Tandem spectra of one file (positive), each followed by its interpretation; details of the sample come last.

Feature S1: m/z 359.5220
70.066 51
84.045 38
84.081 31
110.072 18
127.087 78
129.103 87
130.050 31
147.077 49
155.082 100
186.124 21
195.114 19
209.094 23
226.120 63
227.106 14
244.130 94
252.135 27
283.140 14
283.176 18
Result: Low-mass fragments fit 147.077 C5H11N2O3+, 130.050 C5H8NO3+, 84.081 C5H10N+, 84.045 C4H6NO+, 70.066 C4H8N+. Often a marker: 84.081 (lysine or pipecolate immonium), 84.045 (glutamate or glutamine fragment), 70.066 (proline immonium); isomers are possible. Formula: undetermined. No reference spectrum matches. It comes off at 59 s.

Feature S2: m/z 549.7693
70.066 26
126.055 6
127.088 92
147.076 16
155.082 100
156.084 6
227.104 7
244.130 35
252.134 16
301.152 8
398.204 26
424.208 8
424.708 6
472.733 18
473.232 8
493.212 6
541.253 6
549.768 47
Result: Low-mass fragments fit 147.076 C5H11N2O3+, 127.088 C6H11N2O+, 70.066 C4H8N+. Often a marker: 70.066 (proline immonium); isomers are possible. Formula: undetermined. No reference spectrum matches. It comes off at 60 s.

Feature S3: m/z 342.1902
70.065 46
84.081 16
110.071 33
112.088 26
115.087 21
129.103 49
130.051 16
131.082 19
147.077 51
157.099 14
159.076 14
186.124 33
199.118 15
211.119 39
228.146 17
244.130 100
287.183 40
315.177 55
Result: Low-mass fragments fit 147.077 C5H11N2O3+, 130.051 C5H8NO3+, 129.103 C6H13N2O+, 115.087 C5H11N2O+, 84.081 C5H10N+, 70.065 C4H8N+. Often a marker: 84.081 (lysine or pipecolate immonium), 70.065 (proline immonium); isomers are possible. Formula: undetermined. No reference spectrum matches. It comes off at 64 s.

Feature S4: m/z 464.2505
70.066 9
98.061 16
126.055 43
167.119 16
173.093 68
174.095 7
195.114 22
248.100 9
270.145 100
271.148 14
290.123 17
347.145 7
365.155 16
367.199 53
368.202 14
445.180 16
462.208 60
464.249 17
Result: [M+H]+ of C22H33N5O6; probably O=C(O)CNC(=O)C1CCCN1C(=O)C1CCCN1C(=O)C1CCCN1C(=O)C1CCCN1 or a near isomer. It comes off at 65 s.
Assigned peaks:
  70.066 C4H8N+
  98.061 C5H8NO+
  126.055 C6H8NO2+
  167.119 C9H15N2O+
  173.093 C7H13N2O3+
  195.114 C10H15N2O2+
  248.100 C7H14N5O5+
  270.145 C12H20N3O4+ (C10H14N2O2 lost)
  290.123 C10H18N4O6+•
  367.199 C17H27N4O5+ (C5H7NO lost)
  464.249 C22H34N5O6+ precursor
Chance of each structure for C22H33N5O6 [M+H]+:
  O=C(O)CNC(=O)C1CCCN1C(=O)C1CCCN1C(=O)C1CCCN1C(=O)C1CCCN1: 0.75
  not listed: 0.25

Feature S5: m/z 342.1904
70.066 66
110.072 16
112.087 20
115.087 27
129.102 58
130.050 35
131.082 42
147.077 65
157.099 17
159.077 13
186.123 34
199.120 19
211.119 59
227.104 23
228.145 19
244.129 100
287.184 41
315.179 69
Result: Tentative composition C17H28NO6+. The call may need more than this one scan. It comes off at 67 s.

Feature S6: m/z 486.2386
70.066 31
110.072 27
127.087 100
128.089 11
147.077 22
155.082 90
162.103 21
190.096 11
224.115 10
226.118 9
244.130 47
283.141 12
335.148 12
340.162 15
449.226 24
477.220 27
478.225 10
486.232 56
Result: Low-mass fragments fit 162.103 C9H12N3+, 147.077 C5H11N2O3+, 70.066 C4H8N+. Often a marker: 70.066 (proline immonium); isomers are possible. Formula: undetermined. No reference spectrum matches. It comes off at 67 s.

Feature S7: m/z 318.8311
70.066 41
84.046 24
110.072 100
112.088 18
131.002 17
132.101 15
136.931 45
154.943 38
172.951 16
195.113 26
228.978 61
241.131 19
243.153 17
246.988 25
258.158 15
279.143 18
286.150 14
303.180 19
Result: Low-mass fragments fit 84.046 C4H6NO+, 70.066 C4H8N+. Often a marker: 84.046 (glutamate or glutamine fragment), 70.066 (proline immonium); isomers are possible. Formula: undetermined. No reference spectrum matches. It comes off at 67 s.

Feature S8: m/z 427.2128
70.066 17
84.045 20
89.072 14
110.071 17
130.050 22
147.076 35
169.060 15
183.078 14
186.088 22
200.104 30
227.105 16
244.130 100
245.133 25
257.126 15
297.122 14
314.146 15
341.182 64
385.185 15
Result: Low-mass fragments fit 147.076 C5H11N2O3+, 110.071 C5H8N3+, 89.072 C3H9N2O+, 84.045 C4H6NO+, 70.066 C4H8N+. Often a marker: 110.071 (histidine immonium), 84.045 (glutamate or glutamine fragment), 70.066 (proline immonium); isomers are possible. Formula: undetermined. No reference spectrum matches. It comes off at 69 s.

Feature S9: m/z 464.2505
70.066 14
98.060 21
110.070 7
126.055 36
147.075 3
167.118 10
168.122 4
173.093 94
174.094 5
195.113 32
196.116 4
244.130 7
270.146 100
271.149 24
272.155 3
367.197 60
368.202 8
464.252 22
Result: [M+H]+ of C22H33N5O6; probably O=C(O)CNC(=O)C1CCCN1C(=O)C1CCCN1C(=O)C1CCCN1C(=O)C1CCCN1 or a near isomer. Class: Polypeptides. It comes off at 70 s.
Assigned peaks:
  70.066 C4H8N+
  98.060 C5H8NO+
  126.055 C6H8NO2+
  167.118 C9H15N2O+
  173.093 C7H13N2O3+
  195.113 C10H15N2O2+
  244.130 C10H18N3O4+
  270.146 C12H20N3O4+ (C10H14N2O2 lost)
  367.197 C17H27N4O5+ (C5H7NO lost)
  464.252 C22H34N5O6+ precursor
Chance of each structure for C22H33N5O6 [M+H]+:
  O=C(O)CNC(=O)C1CCCN1C(=O)C1CCCN1C(=O)C1CCCN1C(=O)C1CCCN1: 0.73
  not listed: 0.27

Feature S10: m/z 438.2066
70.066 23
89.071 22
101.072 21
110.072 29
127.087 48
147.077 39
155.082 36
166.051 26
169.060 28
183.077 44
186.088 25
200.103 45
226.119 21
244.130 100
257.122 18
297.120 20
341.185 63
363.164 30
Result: Low-mass fragments fit 101.072 C4H9N2O+, 89.071 C3H9N2O+, 70.066 C4H8N+. Often a marker: 70.066 (proline immonium); isomers are possible. Candidate ion formulas, none certain: C21H32N3O5S+ (100% of fragment height). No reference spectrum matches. It comes off at 71 s.

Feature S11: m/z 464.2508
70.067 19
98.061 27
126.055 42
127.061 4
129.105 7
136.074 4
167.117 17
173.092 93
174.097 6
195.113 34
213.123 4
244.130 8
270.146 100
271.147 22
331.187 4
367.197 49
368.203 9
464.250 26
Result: [M+H]+ of C22H33N5O6; probably O=C(O)CNC(=O)C1CCCN1C(=O)C1CCCN1C(=O)C1CCCN1C(=O)C1CCCN1 or a near isomer. Class: Polypeptides. It comes off at 71 s.
Assigned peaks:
  70.067 C4H8N+
  98.061 C5H8NO+
  126.055 C6H8NO2+
  167.117 C7H13N5+•
  173.092 C7H13N2O3+
  195.113 C10H15N2O2+
  244.130 C10H18N3O4+
  270.146 C12H20N3O4+ (C10H14N2O2 lost)
  367.197 C17H27N4O5+ (C5H7NO lost)
  464.250 C22H34N5O6+ precursor
Chance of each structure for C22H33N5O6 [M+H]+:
  O=C(O)CNC(=O)C1CCCN1C(=O)C1CCCN1C(=O)C1CCCN1C(=O)C1CCCN1: 0.74
  not listed: 0.26

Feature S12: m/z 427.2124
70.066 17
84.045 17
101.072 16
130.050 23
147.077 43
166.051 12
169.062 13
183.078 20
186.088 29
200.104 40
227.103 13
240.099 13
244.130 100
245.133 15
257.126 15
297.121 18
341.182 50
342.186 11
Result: Low-mass fragments fit 147.077 C5H11N2O3+, 130.050 C5H8NO3+, 101.072 C4H9N2O+, 84.045 C4H6NO+, 70.066 C4H8N+. Often a marker: 84.045 (glutamate or glutamine fragment), 70.066 (proline immonium); isomers are possible. Formula: undetermined. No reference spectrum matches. It comes off at 72 s.

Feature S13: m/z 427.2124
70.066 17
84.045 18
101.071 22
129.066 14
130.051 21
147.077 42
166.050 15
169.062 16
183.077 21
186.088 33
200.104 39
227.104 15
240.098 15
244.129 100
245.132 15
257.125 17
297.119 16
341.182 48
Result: Low-mass fragments fit 130.051 C5H8NO3+, 101.071 C4H9N2O+, 84.045 C4H6NO+, 70.066 C4H8N+. Often a marker: 84.045 (glutamate or glutamine fragment), 70.066 (proline immonium); isomers are possible. Formula: undetermined. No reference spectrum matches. It comes off at 73 s.

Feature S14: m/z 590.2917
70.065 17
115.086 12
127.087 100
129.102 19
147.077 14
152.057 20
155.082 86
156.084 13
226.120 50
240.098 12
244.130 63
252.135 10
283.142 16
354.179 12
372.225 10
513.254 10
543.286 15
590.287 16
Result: Low-mass fragments fit 115.086 C5H11N2O+, 70.065 C4H8N+. Often a marker: 70.065 (proline immonium); isomers are possible. Formula: undetermined. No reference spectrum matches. It comes off at 74 s.

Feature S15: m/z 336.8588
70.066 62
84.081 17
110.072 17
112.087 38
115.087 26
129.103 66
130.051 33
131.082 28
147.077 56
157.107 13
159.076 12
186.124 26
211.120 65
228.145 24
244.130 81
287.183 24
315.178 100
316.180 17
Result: Low-mass fragments fit 130.051 C5H8NO3+, 115.087 C5H11N2O+, 84.081 C5H10N+, 70.066 C4H8N+. Often a marker: 84.081 (lysine or pipecolate immonium), 70.066 (proline immonium); isomers are possible. Formula: undetermined. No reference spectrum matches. It comes off at 75 s.

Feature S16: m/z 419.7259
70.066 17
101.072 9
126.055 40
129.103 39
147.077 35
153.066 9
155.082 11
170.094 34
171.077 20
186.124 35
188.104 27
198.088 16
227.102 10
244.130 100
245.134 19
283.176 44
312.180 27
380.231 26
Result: Low-mass fragments fit 101.072 C4H9N2O+, 70.066 C4H8N+. Often a marker: 70.066 (proline immonium); isomers are possible. Formula: undetermined. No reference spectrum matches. It comes off at 76 s.

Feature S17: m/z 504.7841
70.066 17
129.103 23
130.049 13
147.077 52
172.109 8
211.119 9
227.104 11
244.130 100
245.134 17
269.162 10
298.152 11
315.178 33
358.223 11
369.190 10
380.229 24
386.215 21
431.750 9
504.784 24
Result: Low-mass fragments fit 70.066 C4H8N+. Often a marker: 70.066 (proline immonium); isomers are possible. Formula: undetermined. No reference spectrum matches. It comes off at 76 s.

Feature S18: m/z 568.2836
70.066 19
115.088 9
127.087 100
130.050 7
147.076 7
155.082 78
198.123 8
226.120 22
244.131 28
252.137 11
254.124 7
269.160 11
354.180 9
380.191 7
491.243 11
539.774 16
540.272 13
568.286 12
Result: Low-mass fragments fit 130.050 C5H8NO3+, 115.088 C5H11N2O+, 70.066 C4H8N+. Often a marker: 70.066 (proline immonium); isomers are possible. Formula: undetermined. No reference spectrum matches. It comes off at 78 s.

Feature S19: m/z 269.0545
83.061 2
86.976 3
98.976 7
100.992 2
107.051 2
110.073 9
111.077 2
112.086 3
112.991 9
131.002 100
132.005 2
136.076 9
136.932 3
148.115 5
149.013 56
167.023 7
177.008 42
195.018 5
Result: Reads as metal adduct ion. It comes off at 79 s.

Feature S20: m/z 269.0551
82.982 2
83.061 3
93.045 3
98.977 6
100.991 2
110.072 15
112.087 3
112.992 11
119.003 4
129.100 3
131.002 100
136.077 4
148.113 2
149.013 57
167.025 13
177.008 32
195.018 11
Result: Reads as metal adduct ion. It comes off at 84 s.

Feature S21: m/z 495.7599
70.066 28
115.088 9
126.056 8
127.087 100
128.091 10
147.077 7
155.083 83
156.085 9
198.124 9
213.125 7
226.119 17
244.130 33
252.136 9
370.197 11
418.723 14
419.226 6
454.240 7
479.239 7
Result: Low-mass fragments fit 147.077 C5H11N2O3+, 126.056 C6H8NO2+, 115.088 C5H11N2O+, 70.066 C4H8N+. Often a marker: 70.066 (proline immonium); isomers are possible. Formula: undetermined. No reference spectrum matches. It comes off at 92 s.

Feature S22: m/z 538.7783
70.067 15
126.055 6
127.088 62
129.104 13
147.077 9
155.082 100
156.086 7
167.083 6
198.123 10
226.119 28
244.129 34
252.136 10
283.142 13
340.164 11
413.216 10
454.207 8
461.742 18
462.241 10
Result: Low-mass fragments fit 127.088 C6H11N2O+. Formula: undetermined. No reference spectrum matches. It comes off at 92 s.

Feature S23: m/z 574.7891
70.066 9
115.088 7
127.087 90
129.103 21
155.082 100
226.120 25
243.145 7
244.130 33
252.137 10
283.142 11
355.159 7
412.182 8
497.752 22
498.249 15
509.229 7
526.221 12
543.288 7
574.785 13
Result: Low-mass fragments fit 129.103 C6H13N2O+, 115.088 C5H11N2O+, 70.066 C4H8N+. Formula: undetermined. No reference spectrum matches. It comes off at 92 s.

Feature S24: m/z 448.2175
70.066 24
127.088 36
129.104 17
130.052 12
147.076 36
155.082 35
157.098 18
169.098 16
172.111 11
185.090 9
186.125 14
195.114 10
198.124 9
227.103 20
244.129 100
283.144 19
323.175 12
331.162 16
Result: Low-mass fragments fit 147.076 C5H11N2O3+, 129.104 C6H13N2O+, 70.066 C4H8N+. Often a marker: 70.066 (proline immonium); isomers are possible. Formula: undetermined. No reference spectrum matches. It comes off at 94 s.

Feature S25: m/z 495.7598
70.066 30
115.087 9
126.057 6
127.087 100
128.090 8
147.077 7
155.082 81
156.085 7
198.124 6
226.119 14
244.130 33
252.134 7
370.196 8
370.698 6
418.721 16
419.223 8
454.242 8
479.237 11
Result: Low-mass fragments fit 147.077 C5H11N2O3+, 126.057 C6H8NO2+, 115.087 C5H11N2O+, 70.066 C4H8N+. Often a marker: 70.066 (proline immonium); isomers are possible. Formula: undetermined. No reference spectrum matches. It comes off at 95 s.

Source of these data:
Source: Homo sapiens
Instrument: maXis
Time: time point 4
Extract: methanol
Material: saliva
Dataset: SEED - Saliva Metabolomics
